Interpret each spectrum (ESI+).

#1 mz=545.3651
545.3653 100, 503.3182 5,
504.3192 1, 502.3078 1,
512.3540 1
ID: Best ion formula, uncertain: C27H54NaO9+. Confidence 0.80. Observed at 1094 s.
Annotated peaks: 545.3653: C27H54NaO9+ (precursor); 503.3182: C24H48NaO9+ (loss of C3H6)

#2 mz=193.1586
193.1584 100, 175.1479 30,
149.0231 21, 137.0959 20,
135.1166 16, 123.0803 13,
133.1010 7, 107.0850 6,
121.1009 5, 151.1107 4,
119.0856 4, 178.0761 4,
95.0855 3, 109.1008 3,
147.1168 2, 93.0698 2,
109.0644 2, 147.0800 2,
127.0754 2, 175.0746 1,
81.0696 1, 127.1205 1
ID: Likely formula C13H20O ([M+H]+, ion C13H21O+). Confidence 0.80. Observed at 1164 s.
Annotated peaks: 193.1584: C13H21O+ (precursor); 175.1479: C13H19+ (loss of H2O); 151.1107: C10H15O+ (loss of C3H6); 147.1168: C11H15+ (loss of C2H6O); 137.0959: C9H13O+ (loss of C4H8); 135.1166: C10H15+ (loss of C3H6O); 133.1010: C10H13+ (loss of C3H8O); 123.0803: C8H11O+ (loss of C5H10); 121.1009: C9H13+ (loss of C4H8O); 119.0856: C9H11+ (loss of C4H10O); 109.1008: C8H13+ (loss of C5H8O); 109.0644: C7H9O+ (loss of C6H12); 107.0850: C8H11+ (loss of C5H10O); 95.0855: C7H11+ (loss of C6H10O); 93.0698: C7H9+
Chance of each structure for C13H20O [M+H]+: beta-ionone, CC(=O)C=CC1=C(C)CCCC1(C)C 26%; none of these 74%

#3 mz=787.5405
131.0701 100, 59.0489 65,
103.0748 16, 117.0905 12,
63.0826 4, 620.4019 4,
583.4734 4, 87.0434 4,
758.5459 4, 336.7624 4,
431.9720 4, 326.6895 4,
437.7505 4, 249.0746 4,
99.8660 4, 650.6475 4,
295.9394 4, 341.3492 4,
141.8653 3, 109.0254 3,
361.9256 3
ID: Best ion formula, uncertain: C39H79O15+. This ion alone may not settle the call. Confidence 0.69. Observed at 1101 s.
Annotated peaks: 131.0701: C6H11O3+; 117.0905: C6H13O2+; 103.0748: C5H11O2+; 87.0434: C4H7O2+; 59.0489: C3H7O+

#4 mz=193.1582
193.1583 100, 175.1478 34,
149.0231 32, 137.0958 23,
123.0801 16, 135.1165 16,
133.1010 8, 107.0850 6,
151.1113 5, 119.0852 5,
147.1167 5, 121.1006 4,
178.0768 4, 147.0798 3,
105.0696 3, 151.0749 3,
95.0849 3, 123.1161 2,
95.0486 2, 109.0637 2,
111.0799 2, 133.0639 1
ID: Likely formula C13H20O ([M+H]+, ion C13H21O+). Confidence 0.79. Observed at 926 s.
Annotated peaks: 193.1583: C13H21O+ (precursor); 175.1478: C13H19+ (loss of H2O); 151.1113: C10H15O+ (loss of C3H6); 147.1167: C11H15+ (loss of C2H6O); 137.0958: C9H13O+ (loss of C4H8); 135.1165: C10H15+ (loss of C3H6O); 133.1010: C10H13+ (loss of C3H8O); 123.1161: C9H15+ (loss of C4H6O); 123.0801: C8H11O+ (loss of C5H10); 121.1006: C9H13+ (loss of C4H8O); 119.0852: C9H11+ (loss of C4H10O); 111.0799: C7H11O+ (loss of C6H10); 109.0637: C7H9O+ (loss of C6H12); 107.0850: C8H11+ (loss of C5H10O); 105.0696: C8H9+ (loss of C5H12O); 95.0849: C7H11+ (loss of C6H10O); 95.0486: C6H7O+ (loss of C7H14)
Chance of each structure for C13H20O [M+H]+: beta-ionone, CC(=O)C=CC1=C(C)CCCC1(C)C 25%; none of these 75%

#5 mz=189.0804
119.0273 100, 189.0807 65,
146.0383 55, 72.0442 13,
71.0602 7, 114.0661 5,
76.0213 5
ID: Likely formula C6H12N4OS ([M+H]+, ion C6H13N4OS+). Confidence 0.78. Observed at 193 s.
Annotated peaks: 189.0807: C6H13N4OS+ (precursor); 146.0383: C4H8N3OS+ (loss of C2H5N); 119.0273: C3H7N2OS+ (loss of C3H6N2); 114.0661: C4H8N3O+ (loss of C2H5NS); 76.0213: C2H6NS+; 72.0442: C3H6NO+; 71.0602: C3H7N2+
Chance of each structure for C6H12N4OS [M+H]+: CN(C)c1nsc(OCCN)n1 (in silico) 14%; none of these 86%

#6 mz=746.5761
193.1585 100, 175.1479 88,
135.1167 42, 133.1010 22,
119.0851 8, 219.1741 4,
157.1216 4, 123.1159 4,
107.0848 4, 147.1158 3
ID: Tentative formulas, best first: C41H80NO10+ 0.86. Top candidate: [M+H]+ of C41H79NO10. Assuming C41H80NO10+: fragments: 219.1741 C15H23O+, 193.1585 C13H21O+, 175.1479 C13H19+, 135.1167 C10H15+, 133.1010 C10H13+, 119.0851 C9H11+. Observed at 1256 s.

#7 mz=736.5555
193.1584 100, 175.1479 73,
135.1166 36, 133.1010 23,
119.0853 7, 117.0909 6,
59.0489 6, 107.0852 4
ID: Tentative formulas, best first: C39H78NO11+ 0.73. Assuming C39H78NO11+: fragments: 193.1584 C13H21O+, 175.1479 C13H19+, 135.1166 C10H15+, 133.1010 C10H13+, 119.0853 C9H11+, 117.0909 C6H13O2+, 107.0852 C8H11+, 59.0489 C3H7O+. Observed at 1182 s.

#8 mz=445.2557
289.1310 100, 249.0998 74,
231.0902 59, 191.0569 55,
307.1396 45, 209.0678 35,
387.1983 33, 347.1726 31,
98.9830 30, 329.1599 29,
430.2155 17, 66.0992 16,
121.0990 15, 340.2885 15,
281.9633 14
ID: Composition C21H42KO7+; not identified further. This ion alone may not settle the call. Observed at 925 s.

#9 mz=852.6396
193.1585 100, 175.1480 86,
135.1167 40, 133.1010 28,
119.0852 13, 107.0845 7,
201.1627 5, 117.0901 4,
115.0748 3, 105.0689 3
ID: By mass alone: 135.1167 C10H15+, 133.1010 C10H13+, 119.0852 C9H11+. Observed at 1226 s.

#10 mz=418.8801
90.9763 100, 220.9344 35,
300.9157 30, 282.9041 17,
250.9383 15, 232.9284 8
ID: Likely inorganic or metal-containing ion. Confidence 0.80. Observed at 42 s.

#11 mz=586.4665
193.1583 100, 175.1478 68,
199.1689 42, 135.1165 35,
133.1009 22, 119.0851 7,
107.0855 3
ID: Best ion formula, uncertain: C33H64NO7+. This ion alone may not settle the call. Confidence 0.70. Observed at 1257 s.
Annotated peaks: 199.1689: C12H23O2+; 193.1583: C13H21O+; 175.1478: C13H19+; 135.1165: C10H15+; 133.1009: C10H13+; 119.0851: C9H11+

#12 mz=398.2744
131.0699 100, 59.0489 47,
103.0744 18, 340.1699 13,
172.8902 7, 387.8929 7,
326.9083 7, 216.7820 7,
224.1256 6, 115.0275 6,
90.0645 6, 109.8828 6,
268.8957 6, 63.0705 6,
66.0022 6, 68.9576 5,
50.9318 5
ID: Likely formula C18H36O8 ([M+NH4]+, ion C18H40NO8+). This scan alone may not settle the call. Confidence 0.92. Observed at 620 s.
Annotated peaks: 131.0699: C6H11O3+; 103.0744: C5H11O2+; 59.0489: C3H7O+
Chance of each structure for C18H36O8 [M+NH4]+: CC(O)COC(C)COC(C)COC(C)COC(C)COC(C)C(=O)O (in silico) 18%; CC(O)COC(C)COC(C)COC(C)C(=O)OC(C)COC(C)CO 3%; none of these 79%

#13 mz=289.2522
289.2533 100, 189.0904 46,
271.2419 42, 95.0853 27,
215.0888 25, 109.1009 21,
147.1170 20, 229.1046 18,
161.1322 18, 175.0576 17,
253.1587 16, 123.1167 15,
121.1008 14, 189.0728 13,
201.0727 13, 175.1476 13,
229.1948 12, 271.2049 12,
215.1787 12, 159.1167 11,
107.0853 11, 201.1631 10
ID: Composition C20H33O+; not identified further. Confidence 1.00. Observed at 1086 s.
Annotated peaks: 289.2533: C20H33O+ (precursor); 271.2419: C20H31+ (loss of H2O); 229.1948: C17H25+ (loss of C3H8O); 215.1787: C16H23+ (loss of C4H10O); 201.1631: C15H21+ (loss of C5H12O); 175.1476: C13H19+; 161.1322: C12H17+; 159.1167: C12H15+; 147.1170: C11H15+; 123.1167: C9H15+; 121.1008: C9H13+; 109.1009: C8H13+; 107.0853: C8H11+; 95.0853: C7H11+

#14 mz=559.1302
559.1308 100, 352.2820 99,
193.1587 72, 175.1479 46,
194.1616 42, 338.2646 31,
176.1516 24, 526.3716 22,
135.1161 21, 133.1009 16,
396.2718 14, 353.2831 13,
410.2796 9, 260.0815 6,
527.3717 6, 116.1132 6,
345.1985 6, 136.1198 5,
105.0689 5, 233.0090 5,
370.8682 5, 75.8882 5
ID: By mass alone: 135.1161 C10H15+, 133.1009 C10H13+. Observed at 1265 s.

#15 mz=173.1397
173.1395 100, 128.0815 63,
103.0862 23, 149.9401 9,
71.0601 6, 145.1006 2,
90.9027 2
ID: Likely formula C7H16N4O ([M+H]+, ion C7H17N4O+). Confidence 0.81. Observed at 135 s.
Annotated peaks: 173.1395: C7H17N4O+ (precursor); 128.0815: C5H10N3O+ (loss of C2H7N); 103.0862: C4H11N2O+ (loss of C3H6N2); 71.0601: C3H7N2+

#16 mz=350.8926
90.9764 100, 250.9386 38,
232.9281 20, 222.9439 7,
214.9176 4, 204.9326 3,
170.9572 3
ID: Likely inorganic or metal-containing ion. Confidence 0.80. Observed at 42 s.

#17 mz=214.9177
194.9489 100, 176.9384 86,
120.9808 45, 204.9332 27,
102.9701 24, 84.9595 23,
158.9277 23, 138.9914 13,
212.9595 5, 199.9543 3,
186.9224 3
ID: Likely inorganic or metal-containing ion. Confidence 0.80. Observed at 40 s.

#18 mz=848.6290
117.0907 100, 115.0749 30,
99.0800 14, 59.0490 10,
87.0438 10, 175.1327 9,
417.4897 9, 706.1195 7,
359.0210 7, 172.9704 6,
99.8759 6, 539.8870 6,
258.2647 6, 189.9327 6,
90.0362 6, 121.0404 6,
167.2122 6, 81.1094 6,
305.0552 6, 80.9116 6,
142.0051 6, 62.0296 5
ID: Likely CC(O)COC(C)COC(C)COC(C)COC(C)COC(C)COC(C)COC(C)COC(C)COC(C)COC(C)COC(C)COC(C)COC(C)CO (C42H86O15, [M+NH4]+). Likely class: Organooxygen compounds. Confidence 0.71. Observed at 1135 s.
Annotated peaks: 175.1327: C9H19O3+; 117.0907: C6H13O2+; 115.0749: C6H11O2+; 99.0800: C6H11O+; 87.0438: C4H7O2+; 59.0490: C3H7O+
Chance of each structure for C42H86O15 [M+NH4]+: CC(O)COC(C)COC(C)COC(C)COC(C)COC(C)COC(C)COC(C)COC(C)COC(C)COC(C)COC(C)COC(C)COC(C)CO 71%; none of these 29%

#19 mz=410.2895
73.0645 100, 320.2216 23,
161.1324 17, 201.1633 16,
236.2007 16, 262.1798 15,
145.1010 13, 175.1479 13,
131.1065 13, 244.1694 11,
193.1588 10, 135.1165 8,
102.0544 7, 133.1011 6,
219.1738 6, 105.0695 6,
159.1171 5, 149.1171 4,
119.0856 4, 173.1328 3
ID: Likely formula C23H39NO5 ([M+H]+, ion C23H40NO5+). Confidence 0.82. Observed at 959 s.
Annotated peaks: 320.2216: C19H30NO3+ (loss of C4H10O2); 262.1798: C16H24NO2+; 236.2007: C15H26NO+; 219.1738: C15H23O+; 201.1633: C15H21+; 193.1588: C13H21O+; 175.1479: C13H19+; 161.1324: C12H17+; 159.1171: C12H15+; 149.1171: C7H17O3+; 145.1010: C11H13+; 135.1165: C10H15+; 133.1011: C10H13+; 131.1065: C7H15O2+; 119.0856: C9H11+; 105.0695: C8H9+; 102.0544: C4H8NO2+; 73.0645: C4H9O+

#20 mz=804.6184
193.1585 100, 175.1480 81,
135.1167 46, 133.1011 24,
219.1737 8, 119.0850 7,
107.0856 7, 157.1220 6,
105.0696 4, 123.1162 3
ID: Best ion formula, uncertain: C44H86NO11+. Confidence 0.58. Observed at 1273 s.
Annotated peaks: 219.1737: C15H23O+; 193.1585: C13H21O+; 175.1480: C13H19+; 157.1220: C9H17O2+; 135.1167: C10H15+; 133.1011: C10H13+; 119.0850: C9H11+; 107.0856: C8H11+

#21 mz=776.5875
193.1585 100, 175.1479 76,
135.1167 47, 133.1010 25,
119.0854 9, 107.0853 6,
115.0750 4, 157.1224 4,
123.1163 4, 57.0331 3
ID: By mass alone: 135.1167 C10H15+, 133.1010 C10H13+, 119.0854 C9H11+, 107.0853 C8H11+. Observed at 1269 s.

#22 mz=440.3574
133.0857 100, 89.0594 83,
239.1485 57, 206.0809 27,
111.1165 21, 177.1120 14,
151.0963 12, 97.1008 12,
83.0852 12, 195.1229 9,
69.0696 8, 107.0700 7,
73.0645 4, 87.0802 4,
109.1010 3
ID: Likely formula C22H46O7 ([M+NH4]+, ion C22H50NO7+). Confidence 0.94. Observed at 855 s.
Annotated peaks: 239.1485: C10H23O6+; 195.1229: C8H19O5+; 177.1120: C8H17O4+; 151.0963: C6H15O4+; 133.0857: C6H13O3+; 111.1165: C8H15+; 107.0700: C4H11O3+; 97.1008: C7H13+; 89.0594: C4H9O2+; 83.0852: C6H11+; 73.0645: C4H9O+; 69.0696: C5H9+
Chance of each structure for C22H46O7 [M+NH4]+: OCCCCCCCCCCCCOCCOCCOCCOCCOCCO 21%; CCCCCCCCCCC(O)COCCOCCOCCOCCOCCO 5%; none of these 74%

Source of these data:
Source given for the study: environmental samples
Acquired on: Q Exactive
Preparation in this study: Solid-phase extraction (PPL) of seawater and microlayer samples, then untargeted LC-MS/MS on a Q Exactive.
Sample: extract: solid-phase extraction (PPL); material: filter; setting: seaspray mesocosm
Title: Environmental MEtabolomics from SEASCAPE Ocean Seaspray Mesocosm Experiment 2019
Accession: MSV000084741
